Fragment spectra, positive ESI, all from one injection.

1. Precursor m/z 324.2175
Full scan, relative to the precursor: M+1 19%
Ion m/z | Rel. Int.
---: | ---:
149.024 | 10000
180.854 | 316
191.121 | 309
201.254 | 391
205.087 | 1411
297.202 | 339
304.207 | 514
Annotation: C18H30NO4+; most likely C18H26O4 as [M+NH4]+. No structure assigned. Likely class: Benzene and substituted derivatives. Eluted at 6.7 min. CE 30.
Chance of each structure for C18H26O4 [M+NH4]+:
  1-O-butyl 2-O-hexyl benzene-1,2-dicarboxylate, CCCCCCOC(=O)c1ccccc1C(=O)OCCCC, p=0.12
  something else, p=0.88

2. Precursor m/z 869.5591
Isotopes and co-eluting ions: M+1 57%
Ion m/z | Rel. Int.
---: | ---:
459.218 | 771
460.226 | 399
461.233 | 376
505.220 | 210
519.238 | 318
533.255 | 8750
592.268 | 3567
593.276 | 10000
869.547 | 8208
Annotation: Fragments: 593.276 C35H37N4O5+, 533.255 C33H33N4O3+. Ion formula probably C55H73N4O5+. Eluted at 6.7 min. CE 30.
Chance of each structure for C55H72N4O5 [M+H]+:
  C=Cc1c(C)c2cc3nc(c4c5[nH]c(cc6nc(cc1[nH]2)C(C)=C6CC)c(C)c5C(=O)C4C(=O)OC)C(CCC(=O)OCC=C(C)CCC=C(C)CCCC(C)CCCC(C)C)C3C (in silico), p=0.13
  something else, p=0.87

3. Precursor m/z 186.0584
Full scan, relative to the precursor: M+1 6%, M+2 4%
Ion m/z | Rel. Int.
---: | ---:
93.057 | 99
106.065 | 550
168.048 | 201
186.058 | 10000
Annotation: Precursor loses H2O to 168.048. Ion formula probably C8H12NO2S+. This spectrum alone may not be enough to confirm it. Eluted at 6.7 min. CE 30.

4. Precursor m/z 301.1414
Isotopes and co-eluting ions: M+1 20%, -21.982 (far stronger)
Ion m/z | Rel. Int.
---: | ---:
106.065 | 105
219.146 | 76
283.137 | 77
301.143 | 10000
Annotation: The ion is C16H22NaO4+. This ion alone may not settle the call. Eluted at 6.7 min. CE 30.

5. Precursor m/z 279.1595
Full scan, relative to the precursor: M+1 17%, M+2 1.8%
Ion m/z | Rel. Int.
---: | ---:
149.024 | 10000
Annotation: Tentatively Dibutyl phthalate, CCCCOC(=O)c1ccccc1C(=O)OCCCC or a related isomer (C16H22O4, [M+H]+). Likely class: Benzene and substituted derivatives. Eluted at 6.7 min. CE 30.
Chance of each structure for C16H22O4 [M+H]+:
  Dibutyl phthalate, CCCCOC(=O)c1ccccc1C(=O)OCCCC, p=0.47
  Diisobutyl phthalate, CC(C)COC(=O)c1ccccc1C(=O)OCC(C)C, p=0.07
  Octyl hydrogen phthalate, CCCCCCCCOC(=O)c1ccccc1C(=O)O, p=0.06
  MEHP, CCCCC(CC)COC(=O)c1ccccc1C(=O)O, p=0.04
  something else, p=0.36

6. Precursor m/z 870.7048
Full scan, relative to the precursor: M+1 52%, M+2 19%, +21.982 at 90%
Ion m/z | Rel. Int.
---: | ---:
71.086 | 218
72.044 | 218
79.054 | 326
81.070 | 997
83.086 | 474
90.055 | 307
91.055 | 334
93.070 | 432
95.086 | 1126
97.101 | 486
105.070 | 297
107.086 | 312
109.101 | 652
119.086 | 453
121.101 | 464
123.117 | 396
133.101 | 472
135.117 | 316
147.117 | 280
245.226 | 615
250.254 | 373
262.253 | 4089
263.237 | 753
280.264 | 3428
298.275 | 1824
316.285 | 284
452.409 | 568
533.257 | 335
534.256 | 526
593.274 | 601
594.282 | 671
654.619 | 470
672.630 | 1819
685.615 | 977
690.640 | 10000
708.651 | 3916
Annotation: Precursor loses C6H10O5 to 708.651, C6H12O6 to 690.640. Main product ions: 690.640 C44H84NO4+, 262.253 C18H32N+. Tentatively the lipid HexCer 44:2;O4 (C50H95NO10, [M+H]+). Eluted at 6.7 min. CE 30.

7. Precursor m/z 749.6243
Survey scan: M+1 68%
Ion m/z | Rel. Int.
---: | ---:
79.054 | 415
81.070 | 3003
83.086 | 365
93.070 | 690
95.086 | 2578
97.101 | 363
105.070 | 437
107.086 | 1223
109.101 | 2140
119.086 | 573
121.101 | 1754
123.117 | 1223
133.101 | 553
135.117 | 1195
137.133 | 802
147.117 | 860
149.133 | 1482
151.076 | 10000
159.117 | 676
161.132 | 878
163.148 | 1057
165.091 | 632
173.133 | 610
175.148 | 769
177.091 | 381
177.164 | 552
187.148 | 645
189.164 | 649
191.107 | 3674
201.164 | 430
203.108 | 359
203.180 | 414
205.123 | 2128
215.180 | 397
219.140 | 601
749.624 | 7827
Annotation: Fragments: 205.123 C13H17O2+, 191.107 C12H15O2+, 151.076 C9H11O2+, 109.101 C8H13+, 95.086 C7H11+, 81.070 C6H9+. Ion formula probably C53H81O2+. Likely class: Prenol lipids. Eluted at 6.8 min. CE 30.
Chance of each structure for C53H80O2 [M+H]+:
  Plastoquinone, CC(C)=CCCC(C)=CCCC(C)=CCCC(C)=CCCC(C)=CCCC(C)=CCCC(C)=CCCC(C)=CCCC(C)=CCC1=CC(=O)C(C)=C(C)C1=O, p=0.23
  CC(C)=CCCC(C)=CCCC(C)=CCCC(C)=CCCC(C)=CCCC=C(C)CCC(C)=CCCC(C)=CCCC(C)=CCC1=CC(=O)C(C)=C(C)C1=O, p=0.04
  something else, p=0.73

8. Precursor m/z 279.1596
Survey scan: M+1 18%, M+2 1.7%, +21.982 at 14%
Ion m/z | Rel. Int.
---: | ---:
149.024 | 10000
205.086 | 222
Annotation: Tentatively Dibutyl phthalate, CCCCOC(=O)c1ccccc1C(=O)OCCCC or a related isomer (C16H22O4, [M+H]+). Likely class: Benzene and substituted derivatives. Eluted at 6.7 min. CE 30.
Chance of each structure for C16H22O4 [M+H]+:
  Dibutyl phthalate, CCCCOC(=O)c1ccccc1C(=O)OCCCC, p=0.48
  Diisobutyl phthalate, CC(C)COC(=O)c1ccccc1C(=O)OCC(C)C, p=0.07
  Octyl hydrogen phthalate, CCCCCCCCOC(=O)c1ccccc1C(=O)O, p=0.05
  MEHP, CCCCC(CC)COC(=O)c1ccccc1C(=O)O, p=0.04
  something else, p=0.36

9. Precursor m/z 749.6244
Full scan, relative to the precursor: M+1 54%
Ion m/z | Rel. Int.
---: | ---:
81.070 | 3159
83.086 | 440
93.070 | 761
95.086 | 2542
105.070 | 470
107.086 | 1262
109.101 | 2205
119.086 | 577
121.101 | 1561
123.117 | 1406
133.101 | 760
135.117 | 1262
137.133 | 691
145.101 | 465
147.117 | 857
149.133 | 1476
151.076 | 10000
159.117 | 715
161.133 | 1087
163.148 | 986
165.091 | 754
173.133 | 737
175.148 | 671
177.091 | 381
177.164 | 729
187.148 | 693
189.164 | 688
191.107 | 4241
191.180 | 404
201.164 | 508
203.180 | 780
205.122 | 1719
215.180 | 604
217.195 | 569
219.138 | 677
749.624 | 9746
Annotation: Peaks explained: 191.107 C12H15O2+, 151.076 C9H11O2+, 95.086 C7H11+, 81.070 C6H9+. Ion formula probably C53H81O2+. Likely class: Prenol lipids. Eluted at 6.7 min. CE 30.
Chance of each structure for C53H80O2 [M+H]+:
  Plastoquinone, CC(C)=CCCC(C)=CCCC(C)=CCCC(C)=CCCC(C)=CCCC(C)=CCCC(C)=CCCC(C)=CCCC(C)=CCC1=CC(=O)C(C)=C(C)C1=O, p=0.23
  CC(C)=CCCC(C)=CCCC(C)=CCCC(C)=CCCC(C)=CCCC=C(C)CCC(C)=CCCC(C)=CCCC(C)=CCC1=CC(=O)C(C)=C(C)C1=O, p=0.04
  something else, p=0.73

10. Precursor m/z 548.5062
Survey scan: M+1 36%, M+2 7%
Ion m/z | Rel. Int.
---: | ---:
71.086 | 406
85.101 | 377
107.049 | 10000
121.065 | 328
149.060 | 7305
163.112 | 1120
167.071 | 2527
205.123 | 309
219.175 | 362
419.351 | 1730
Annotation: Assigned ions: 419.351 C27H47O3+, 167.071 C9H11O3+, 149.060 C9H9O2+, 107.049 C7H7O+. Likely Irganox 1076, CCCCCCCCCCCCCCCCCCOC(=O)CCc1cc(C(C)(C)C)c(O)c(C(C)(C)C)c1 or a close isomer (C35H62O3, [M+NH4]+). Likely class: Fatty Acyls. Eluted at 6.8 min. CE 30.
Chance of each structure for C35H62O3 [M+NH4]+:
  Irganox 1076, CCCCCCCCCCCCCCCCCCOC(=O)CCc1cc(C(C)(C)C)c(O)c(C(C)(C)C)c1, p=0.82
  something else, p=0.18

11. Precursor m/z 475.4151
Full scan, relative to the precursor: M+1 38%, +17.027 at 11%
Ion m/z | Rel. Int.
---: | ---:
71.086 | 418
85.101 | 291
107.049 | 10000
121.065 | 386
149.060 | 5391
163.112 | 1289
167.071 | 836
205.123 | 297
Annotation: Fragment formulas: 167.071 C9H11O3+, 163.112 C11H15O+, 149.060 C9H9O2+, 107.049 C7H7O+. Likely octadecyl 3-(3-tert-butyl-4-hydroxyphenyl)propanoate, CCCCCCCCCCCCCCCCCCOC(=O)CCc1ccc(O)c(C(C)(C)C)c1 or a close isomer (C31H54O3, [M+H]+). Likely class: Fatty Acyls. Eluted at 6.8 min. CE 30.
Chance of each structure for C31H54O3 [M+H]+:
  octadecyl 3-(3-tert-butyl-4-hydroxyphenyl)propanoate, CCCCCCCCCCCCCCCCCCOC(=O)CCc1ccc(O)c(C(C)(C)C)c1, p=0.71
  tetradecyl 3-(3,5-ditert-butyl-4-hydroxyphenyl)propanoate, CCCCCCCCCCCCCCOC(=O)CCc1cc(C(C)(C)C)c(O)c(C(C)(C)C)c1, p=0.04
  something else, p=0.25

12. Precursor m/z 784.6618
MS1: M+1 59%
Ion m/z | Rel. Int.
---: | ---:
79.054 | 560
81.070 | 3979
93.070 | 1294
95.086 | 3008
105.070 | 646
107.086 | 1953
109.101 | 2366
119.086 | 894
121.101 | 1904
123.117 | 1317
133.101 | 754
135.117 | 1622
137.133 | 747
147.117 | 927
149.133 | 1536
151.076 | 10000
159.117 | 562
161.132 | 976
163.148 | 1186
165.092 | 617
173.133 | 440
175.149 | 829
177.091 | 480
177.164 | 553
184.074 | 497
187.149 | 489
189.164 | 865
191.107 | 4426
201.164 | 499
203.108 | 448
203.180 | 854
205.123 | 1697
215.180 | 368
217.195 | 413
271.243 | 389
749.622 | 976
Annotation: Main product ions: 191.107 C12H15O2+, 151.076 C9H11O2+. Ion formula probably C53H86NO3+. Eluted at 6.7 min. CE 30.

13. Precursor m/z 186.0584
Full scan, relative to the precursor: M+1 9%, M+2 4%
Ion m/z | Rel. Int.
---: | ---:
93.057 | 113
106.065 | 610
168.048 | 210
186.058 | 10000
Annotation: Precursor loses H2O to 168.048. Ion formula probably C8H12NO2S+. This spectrum alone may not be enough to confirm it. Eluted at 6.7 min. CE 30.

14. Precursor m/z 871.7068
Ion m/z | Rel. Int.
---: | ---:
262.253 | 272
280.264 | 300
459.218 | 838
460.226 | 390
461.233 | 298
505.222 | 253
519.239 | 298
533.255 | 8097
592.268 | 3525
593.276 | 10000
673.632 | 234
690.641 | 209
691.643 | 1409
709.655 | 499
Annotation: The ion is C50H96NO10+. The selected precursor is its M+1 isotope peak. The spectrum may be mixed. Eluted at 6.7 min. CE 30.

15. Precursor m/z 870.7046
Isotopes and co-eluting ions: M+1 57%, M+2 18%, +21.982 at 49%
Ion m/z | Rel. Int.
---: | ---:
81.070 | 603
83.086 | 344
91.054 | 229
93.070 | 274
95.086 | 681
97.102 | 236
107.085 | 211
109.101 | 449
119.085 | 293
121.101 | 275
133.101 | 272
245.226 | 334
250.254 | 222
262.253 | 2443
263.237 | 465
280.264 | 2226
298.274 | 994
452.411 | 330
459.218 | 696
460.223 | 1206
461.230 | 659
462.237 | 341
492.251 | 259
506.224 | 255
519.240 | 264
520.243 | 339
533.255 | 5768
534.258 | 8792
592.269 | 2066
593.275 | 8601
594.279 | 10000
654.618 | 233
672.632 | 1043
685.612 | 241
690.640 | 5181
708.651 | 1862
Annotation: Precursor loses C6H10O5 to 708.651, C6H12O6 to 690.640. Assigned ions: 690.640 C44H84NO4+, 262.253 C18H32N+. The ion is C50H96NO10+. Much of the strong signal is not assigned to this ion. Eluted at 6.7 min. CE 30.

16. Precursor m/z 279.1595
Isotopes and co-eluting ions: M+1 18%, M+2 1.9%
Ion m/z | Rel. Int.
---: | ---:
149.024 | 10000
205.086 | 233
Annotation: Tentatively Dibutyl phthalate, CCCCOC(=O)c1ccccc1C(=O)OCCCC or a related isomer (C16H22O4, [M+H]+). Likely class: Benzene and substituted derivatives. Eluted at 6.7 min. CE 30.
Chance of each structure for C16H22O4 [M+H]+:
  Dibutyl phthalate, CCCCOC(=O)c1ccccc1C(=O)OCCCC, p=0.48
  Diisobutyl phthalate, CC(C)COC(=O)c1ccccc1C(=O)OCC(C)C, p=0.08
  Octyl hydrogen phthalate, CCCCCCCCOC(=O)c1ccccc1C(=O)O, p=0.05
  MEHP, CCCCC(CC)COC(=O)c1ccccc1C(=O)O, p=0.04
  something else, p=0.35

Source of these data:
Species: Arabidopsis thaliana
Acquired on: Thermo Q Exactive HF hybrid Orbitrap
Method: lipidomics, CSH C18, positive mode
Material: plant tissue
Dataset: Arabidopsis Nit1 knockout metabolomics
